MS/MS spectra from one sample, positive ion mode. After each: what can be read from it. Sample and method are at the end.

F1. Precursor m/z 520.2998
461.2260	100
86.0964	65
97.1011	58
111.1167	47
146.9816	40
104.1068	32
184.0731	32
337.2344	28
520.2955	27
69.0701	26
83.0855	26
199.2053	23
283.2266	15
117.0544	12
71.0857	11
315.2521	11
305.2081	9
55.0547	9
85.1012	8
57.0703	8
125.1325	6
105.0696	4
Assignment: Precursor loses C3H9N to 461.2260. Likely formula C23H48NO8P ([M+Na]+, ion C23H48NNaO8P+). Likely class: Glycerophospholipids. Observed at 5.4 min.

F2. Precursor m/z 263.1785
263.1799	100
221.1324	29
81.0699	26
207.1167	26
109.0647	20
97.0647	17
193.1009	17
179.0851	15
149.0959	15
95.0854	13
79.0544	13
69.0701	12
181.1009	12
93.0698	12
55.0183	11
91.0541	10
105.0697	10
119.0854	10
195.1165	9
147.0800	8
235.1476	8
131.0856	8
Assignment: Precursor loses C2H4 to 235.1476, C3H6 to 221.1324, C4H8 to 207.1167, C5H8 to 195.1165. Best ion formula, uncertain: C20H23+. Observed at 5.4 min.

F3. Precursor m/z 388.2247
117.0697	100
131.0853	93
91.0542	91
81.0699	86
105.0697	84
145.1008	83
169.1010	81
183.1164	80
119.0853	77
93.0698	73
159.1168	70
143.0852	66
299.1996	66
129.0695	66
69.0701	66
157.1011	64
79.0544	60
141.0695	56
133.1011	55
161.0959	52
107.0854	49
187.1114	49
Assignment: Small ions: 117.0697 C9H9+, 91.0542 C7H7+, 81.0699 C6H9+. Often a marker: 91.0542 (benzyl or tropylium); isomers are possible. Ranked ion formulas (unconfirmed): C19H35NO5P+, score 0.09. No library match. Observed at 5.4 min.

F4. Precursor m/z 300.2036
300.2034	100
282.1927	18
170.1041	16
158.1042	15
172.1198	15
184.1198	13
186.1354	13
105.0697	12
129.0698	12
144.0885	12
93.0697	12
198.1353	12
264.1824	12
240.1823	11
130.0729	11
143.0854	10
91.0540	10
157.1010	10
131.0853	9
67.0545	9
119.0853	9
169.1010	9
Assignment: Precursor loses H2O to 282.1927, 2 H2O to 264.1824, C2H4O2 to 240.1823. Composition C20H27O2+; not identified further. What was isolated is the M+1 isotope of that ion. Observed at 6.0 min.

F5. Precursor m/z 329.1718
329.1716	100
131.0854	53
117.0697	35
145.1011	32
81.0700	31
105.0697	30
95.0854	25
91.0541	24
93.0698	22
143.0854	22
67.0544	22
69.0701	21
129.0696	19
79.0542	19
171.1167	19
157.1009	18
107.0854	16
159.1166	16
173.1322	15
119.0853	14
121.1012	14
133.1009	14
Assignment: Best ion formula, uncertain: C18H26NaO4+. Observed at 5.8 min.

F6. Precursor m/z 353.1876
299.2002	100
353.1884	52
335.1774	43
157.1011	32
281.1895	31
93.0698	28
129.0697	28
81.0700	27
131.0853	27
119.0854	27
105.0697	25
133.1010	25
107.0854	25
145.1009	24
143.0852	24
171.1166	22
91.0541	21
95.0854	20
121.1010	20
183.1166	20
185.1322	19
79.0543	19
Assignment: Precursor loses H2O to 335.1774. Best ion formula, uncertain: C21H30KO2+. This ion alone may not settle the call. Observed at 5.4 min.

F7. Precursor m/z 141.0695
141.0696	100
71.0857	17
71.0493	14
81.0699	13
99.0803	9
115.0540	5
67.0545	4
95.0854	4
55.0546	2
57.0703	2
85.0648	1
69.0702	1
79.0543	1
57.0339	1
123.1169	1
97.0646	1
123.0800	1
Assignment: Best ion formula, uncertain: C11H9+. Observed at 5.9 min.

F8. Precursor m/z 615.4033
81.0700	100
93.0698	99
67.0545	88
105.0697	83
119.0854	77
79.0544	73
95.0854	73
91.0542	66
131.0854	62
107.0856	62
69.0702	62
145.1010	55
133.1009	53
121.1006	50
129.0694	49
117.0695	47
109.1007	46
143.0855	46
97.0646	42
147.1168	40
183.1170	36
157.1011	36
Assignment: Small ions: 93.0698 C7H9+, 81.0700 C6H9+, 67.0545 C5H7+. Ranked ion formulas (unconfirmed): C40H55O5+, score 0.79. The first would be C40H54O5 as [M+H]+. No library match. Observed at 5.7 min.

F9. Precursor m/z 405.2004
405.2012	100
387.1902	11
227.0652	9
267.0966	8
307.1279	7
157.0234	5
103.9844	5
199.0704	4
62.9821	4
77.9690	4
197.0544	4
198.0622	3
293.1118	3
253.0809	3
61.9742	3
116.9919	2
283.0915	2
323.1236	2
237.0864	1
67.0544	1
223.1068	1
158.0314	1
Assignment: Precursor loses H2O to 387.1902. Small ions: 67.0544 C5H7+. Formula: undetermined. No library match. Observed at 6.0 min.

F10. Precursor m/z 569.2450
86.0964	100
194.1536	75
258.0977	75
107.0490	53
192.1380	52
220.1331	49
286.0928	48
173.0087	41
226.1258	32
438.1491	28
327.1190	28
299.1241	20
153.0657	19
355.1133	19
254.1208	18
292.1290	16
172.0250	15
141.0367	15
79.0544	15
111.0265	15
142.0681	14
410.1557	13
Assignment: Likely formula C26H40N4O6S2 ([M+H]+, ion C26H41N4O6S2+). Observed at 5.4 min.

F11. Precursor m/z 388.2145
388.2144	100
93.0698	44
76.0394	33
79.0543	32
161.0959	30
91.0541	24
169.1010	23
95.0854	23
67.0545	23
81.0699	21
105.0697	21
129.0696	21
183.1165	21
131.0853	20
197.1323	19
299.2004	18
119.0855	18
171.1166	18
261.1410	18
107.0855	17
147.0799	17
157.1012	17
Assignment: Small ions: 93.0698 C7H9+, 79.0543 C6H7+, 76.0394 C2H6NO2+. Ranked ion formulas (unconfirmed): C19H34NO5S+, score 0.64. The first would be C19H33NO5S as [M+H]+. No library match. Observed at 5.2 min.

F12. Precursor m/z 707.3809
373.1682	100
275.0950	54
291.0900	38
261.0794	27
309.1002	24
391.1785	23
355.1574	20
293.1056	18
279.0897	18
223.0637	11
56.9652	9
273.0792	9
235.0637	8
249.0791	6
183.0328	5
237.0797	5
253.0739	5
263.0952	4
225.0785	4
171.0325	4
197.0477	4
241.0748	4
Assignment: Ranked ion formulas (unconfirmed): C38H59O10S+, score 0.16. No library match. Observed at 5.7 min.

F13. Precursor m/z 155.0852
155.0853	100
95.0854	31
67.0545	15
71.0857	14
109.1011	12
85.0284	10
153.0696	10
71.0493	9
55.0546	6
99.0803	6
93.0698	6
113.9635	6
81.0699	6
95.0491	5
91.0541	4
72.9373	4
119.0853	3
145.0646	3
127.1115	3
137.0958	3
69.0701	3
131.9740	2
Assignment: Best ion formula, uncertain: C12H11+. Observed at 5.7 min.

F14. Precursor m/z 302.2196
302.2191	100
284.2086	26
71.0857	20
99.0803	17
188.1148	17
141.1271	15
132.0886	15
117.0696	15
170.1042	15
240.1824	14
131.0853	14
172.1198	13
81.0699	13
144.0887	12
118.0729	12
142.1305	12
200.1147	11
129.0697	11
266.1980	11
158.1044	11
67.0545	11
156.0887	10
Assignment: Precursor loses H2O to 284.2086, 2 H2O to 266.1980. Best ion formula, uncertain: C20H29O2+. What was isolated is the M+1 isotope of that ion. Observed at 5.7 min.

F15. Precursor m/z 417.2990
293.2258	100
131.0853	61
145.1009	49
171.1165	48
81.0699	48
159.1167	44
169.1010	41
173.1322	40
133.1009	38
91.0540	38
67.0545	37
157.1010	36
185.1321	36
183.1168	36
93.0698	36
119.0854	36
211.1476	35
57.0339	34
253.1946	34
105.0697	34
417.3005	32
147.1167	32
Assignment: Small ions: 171.1165 C13H15+, 145.1009 C11H13+, 81.0699 C6H9+. Ranked ion formulas (unconfirmed): C26H41O4+, score 0.87. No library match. Observed at 6.1 min.

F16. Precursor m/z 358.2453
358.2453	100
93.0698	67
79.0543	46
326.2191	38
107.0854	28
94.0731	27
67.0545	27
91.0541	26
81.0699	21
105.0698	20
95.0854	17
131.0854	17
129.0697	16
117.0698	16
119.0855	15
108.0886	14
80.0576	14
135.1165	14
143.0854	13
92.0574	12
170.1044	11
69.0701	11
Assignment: Precursor loses CH4O to 326.2191. Composition C23H33O3+; not identified further. What was isolated is the M+1 isotope of that ion. Observed at 6.1 min.

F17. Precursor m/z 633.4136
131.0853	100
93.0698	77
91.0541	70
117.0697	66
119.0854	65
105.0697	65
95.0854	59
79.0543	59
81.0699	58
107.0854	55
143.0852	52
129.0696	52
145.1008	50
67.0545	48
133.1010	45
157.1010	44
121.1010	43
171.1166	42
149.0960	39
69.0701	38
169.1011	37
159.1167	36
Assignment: Small ions: 117.0697 C9H9+, 93.0698 C7H9+, 91.0541 C7H7+. Often a marker: 91.0541 (benzyl or tropylium); isomers are possible. Ranked ion formulas (unconfirmed): C40H57O6+, score 0.71. The first would be C40H56O6 as [M+H]+. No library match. Observed at 5.6 min.

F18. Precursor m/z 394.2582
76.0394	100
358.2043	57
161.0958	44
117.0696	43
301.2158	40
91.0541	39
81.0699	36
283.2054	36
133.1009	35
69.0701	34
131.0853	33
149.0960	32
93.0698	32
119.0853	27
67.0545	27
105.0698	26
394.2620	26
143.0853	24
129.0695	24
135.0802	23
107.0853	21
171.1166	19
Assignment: Tentatively the lipid FA 20:4;O2 amide of glycine (C22H35NO5, [M+H]+). Observed at 5.5 min.

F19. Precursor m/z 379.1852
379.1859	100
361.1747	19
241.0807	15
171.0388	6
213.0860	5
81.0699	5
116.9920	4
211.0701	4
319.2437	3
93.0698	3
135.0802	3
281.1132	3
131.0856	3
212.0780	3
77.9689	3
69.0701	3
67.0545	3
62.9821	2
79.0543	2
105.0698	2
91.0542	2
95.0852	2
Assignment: Precursor loses H2O to 361.1747. Best ion formula, uncertain: C19H27N2O6+. This scan alone may not settle the call. Observed at 5.6 min.

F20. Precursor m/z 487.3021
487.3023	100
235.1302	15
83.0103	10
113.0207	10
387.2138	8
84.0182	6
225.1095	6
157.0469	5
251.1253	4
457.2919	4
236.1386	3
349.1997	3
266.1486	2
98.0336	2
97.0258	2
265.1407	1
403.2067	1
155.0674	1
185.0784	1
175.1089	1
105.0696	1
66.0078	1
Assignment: Precursor loses CH2O to 457.2919. Best ion formula, uncertain: C27H44NaO6+. Observed at 5.7 min.

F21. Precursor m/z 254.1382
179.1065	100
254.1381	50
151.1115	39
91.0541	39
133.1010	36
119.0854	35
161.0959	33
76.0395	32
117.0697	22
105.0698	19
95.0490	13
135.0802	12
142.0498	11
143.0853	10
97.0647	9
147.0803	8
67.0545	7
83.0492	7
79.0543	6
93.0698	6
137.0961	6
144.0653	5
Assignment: Precursor loses C2H5NO2 to 179.1065. Tentatively the lipid FA 11:3;O amide of glycine (C13H19NO4, [M+H]+). Observed at 5.2 min.

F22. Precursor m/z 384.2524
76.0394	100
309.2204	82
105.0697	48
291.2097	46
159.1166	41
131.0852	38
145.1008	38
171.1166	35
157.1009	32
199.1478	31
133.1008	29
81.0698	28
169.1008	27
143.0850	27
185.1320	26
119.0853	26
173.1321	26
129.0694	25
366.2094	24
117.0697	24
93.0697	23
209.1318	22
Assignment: Precursor loses C2H5NO2 to 309.2204. Tentatively the lipid FA 22:6;O amide of glycine (C24H35NO4, [M+H-H2O]+). Observed at 6.0 min.

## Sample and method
Source given for the study: environmental samples
Instrument: Q Exactive
Method: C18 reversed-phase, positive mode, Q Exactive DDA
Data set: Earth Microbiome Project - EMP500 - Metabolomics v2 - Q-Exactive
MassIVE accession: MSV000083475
